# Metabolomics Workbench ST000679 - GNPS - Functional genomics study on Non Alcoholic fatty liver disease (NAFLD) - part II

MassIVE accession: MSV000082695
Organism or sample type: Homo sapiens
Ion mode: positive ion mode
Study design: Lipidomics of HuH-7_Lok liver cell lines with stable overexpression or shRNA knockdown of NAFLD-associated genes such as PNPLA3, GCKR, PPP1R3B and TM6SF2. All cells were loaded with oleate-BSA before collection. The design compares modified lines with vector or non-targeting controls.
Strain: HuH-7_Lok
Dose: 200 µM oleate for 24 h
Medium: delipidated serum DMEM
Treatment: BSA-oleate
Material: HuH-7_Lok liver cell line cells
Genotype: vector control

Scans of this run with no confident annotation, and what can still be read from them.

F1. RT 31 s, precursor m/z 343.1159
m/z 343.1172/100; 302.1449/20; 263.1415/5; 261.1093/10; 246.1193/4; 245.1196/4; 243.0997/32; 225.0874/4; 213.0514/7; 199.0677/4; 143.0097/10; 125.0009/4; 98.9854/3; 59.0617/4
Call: Tentative composition C17H20NaO6+. Confidence 0.87.
Assigned peaks: m/z 143.0097 C7H4NaO2+ | m/z 213.0514 C11H10NaO3+ (loss of C6H10O3) | m/z 225.0874 C13H14NaO2+ (loss of C4H6O4) | m/z 243.0997 C13H16NaO3+ (loss of C4H4O3) | m/z 261.1093 C13H18NaO4+ (loss of C4H2O2) | m/z 343.1172 C17H20NaO6+ (precursor)

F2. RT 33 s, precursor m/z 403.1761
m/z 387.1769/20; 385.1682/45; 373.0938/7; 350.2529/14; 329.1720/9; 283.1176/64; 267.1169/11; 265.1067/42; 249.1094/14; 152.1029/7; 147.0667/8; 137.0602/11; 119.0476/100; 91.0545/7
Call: By mass alone: 91.0545 C7H7+. Ranked ion formulas (unconfirmed): C23H23N4O3+ 0.46.

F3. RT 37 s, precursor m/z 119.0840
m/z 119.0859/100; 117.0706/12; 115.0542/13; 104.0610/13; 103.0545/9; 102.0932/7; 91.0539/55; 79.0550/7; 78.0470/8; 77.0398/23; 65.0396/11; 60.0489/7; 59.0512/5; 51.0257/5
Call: By mass alone: 103.0545 C8H7+, 91.0539 C7H7+.

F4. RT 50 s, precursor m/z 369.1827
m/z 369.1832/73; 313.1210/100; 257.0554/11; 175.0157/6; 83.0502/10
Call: Losses from the precursor: C4H8 to 313.1210. Ranked ion formulas (unconfirmed): C24H26NaO2+ 0.10.

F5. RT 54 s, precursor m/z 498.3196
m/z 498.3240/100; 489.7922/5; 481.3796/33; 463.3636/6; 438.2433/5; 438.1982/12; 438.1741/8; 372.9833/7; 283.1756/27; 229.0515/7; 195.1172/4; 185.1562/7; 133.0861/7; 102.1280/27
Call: By mass alone: 133.0861 C6H13O3+, 102.1280 C6H16N+.

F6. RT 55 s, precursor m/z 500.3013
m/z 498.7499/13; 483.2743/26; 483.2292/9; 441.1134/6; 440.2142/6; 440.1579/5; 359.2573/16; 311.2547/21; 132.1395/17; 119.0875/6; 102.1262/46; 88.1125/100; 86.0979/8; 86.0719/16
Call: Losses from the precursor: NH3 to 483.2743. By mass alone: 88.1125 C5H14N+.

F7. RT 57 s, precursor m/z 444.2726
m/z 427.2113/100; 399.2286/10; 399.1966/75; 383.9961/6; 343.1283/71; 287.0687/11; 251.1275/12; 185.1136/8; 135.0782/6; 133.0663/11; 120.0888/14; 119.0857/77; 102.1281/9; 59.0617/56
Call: By mass alone: 119.0857 C9H11+, 102.1281 C6H16N+.

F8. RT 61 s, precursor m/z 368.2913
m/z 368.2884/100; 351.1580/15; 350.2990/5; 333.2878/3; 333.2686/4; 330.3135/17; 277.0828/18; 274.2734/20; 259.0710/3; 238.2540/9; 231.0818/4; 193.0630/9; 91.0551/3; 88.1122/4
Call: By mass alone: 91.0551 C7H7+, 88.1122 C5H14N+.

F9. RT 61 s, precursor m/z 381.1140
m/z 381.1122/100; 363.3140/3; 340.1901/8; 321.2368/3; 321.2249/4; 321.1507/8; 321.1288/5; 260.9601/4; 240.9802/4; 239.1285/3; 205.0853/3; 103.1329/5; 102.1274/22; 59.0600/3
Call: By mass alone: 102.1274 C6H16N+, 59.0600 C2H7N2+.

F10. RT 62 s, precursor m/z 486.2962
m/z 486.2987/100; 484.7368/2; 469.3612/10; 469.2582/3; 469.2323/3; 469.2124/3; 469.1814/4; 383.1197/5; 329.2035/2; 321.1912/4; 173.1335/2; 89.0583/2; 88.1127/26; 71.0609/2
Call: By mass alone: 173.1335 C13H17+, 88.1127 C5H14N+, 71.0609 C3H7N2+.

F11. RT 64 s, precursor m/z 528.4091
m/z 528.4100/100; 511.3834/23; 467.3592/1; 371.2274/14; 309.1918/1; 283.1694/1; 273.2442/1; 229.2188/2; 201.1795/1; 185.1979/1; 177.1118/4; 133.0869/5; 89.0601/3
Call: Tentatively CCCCCCCCCCOCCOCCOCCOCCOCCOCCOCCOCCO or a related isomer (C26H54O9, [M+NH4]+). Confidence 0.55.
Chance of each structure for C26H54O9 [M+NH4]+: CCCCCCCCCCOCCOCCOCCOCCOCCOCCOCCOCCO: 55% | CC(C)CCCCCCCOCCOCCOCCOCCOCCOCCOCCOCCO: 4% | CCCCCC(CCC)COCCOCCOCCOCCOCCOCCOCCOCCO: 4% | not listed: 37%
Assigned peaks: m/z 89.0601 C4H9O2+ | m/z 133.0869 C6H13O3+ | m/z 177.1118 C8H17O4+ | m/z 371.2274 C16H35O9+ (loss of C10H23N) | m/z 467.3592 C24H51O8+ (loss of C2H7NO) | m/z 511.3834 C26H55O9+ (loss of NH3) | m/z 528.4100 C26H58NO9+ (precursor)

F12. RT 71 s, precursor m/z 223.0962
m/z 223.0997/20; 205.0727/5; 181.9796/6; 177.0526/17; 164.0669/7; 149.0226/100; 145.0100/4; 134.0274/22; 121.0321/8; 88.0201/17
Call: Tentative composition C12H15O4+. The call may need more than this one scan. Confidence 0.70.
Chance of each structure for C12H14O4 [M+H]+: Diethyl phthalate, CCOC(=O)c1ccccc1C(=O)OCC: 49% | not listed: 51%
Assigned peaks: m/z 149.0226 C8H5O3+ (loss of C4H10O)

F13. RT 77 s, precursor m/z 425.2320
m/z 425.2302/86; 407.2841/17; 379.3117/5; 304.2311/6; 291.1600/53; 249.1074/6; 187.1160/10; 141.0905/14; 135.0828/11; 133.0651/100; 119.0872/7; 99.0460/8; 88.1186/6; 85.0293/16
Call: By mass alone: 85.0293 C4H5O2+.

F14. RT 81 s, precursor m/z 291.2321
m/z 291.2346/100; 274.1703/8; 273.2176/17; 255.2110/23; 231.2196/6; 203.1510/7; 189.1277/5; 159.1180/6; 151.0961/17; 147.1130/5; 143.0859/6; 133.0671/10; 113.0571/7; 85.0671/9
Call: Losses from the precursor: 2 H2O to 255.2110.

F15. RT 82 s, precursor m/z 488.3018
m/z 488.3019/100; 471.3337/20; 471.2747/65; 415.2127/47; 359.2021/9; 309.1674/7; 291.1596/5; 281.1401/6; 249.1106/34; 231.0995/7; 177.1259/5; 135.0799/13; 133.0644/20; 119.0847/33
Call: Tentative composition C28H42NO6+. Confidence 0.89.
Assigned peaks: m/z 119.0847 C9H11+ | m/z 133.0644 C9H9O+ | m/z 135.0799 C9H11O+ | m/z 249.1106 C14H17O4+ | m/z 291.1596 C17H23O4+ (loss of C11H19NO2) | m/z 309.1674 C17H25O5+ (loss of C11H17NO) | m/z 359.2021 C25H27O2+ (loss of C3H15NO4) | m/z 415.2127 C24H31O6+ (loss of C4H11N) | m/z 471.2747 C28H39O6+ (loss of NH3) | m/z 488.3019 C28H42NO6+ (precursor)
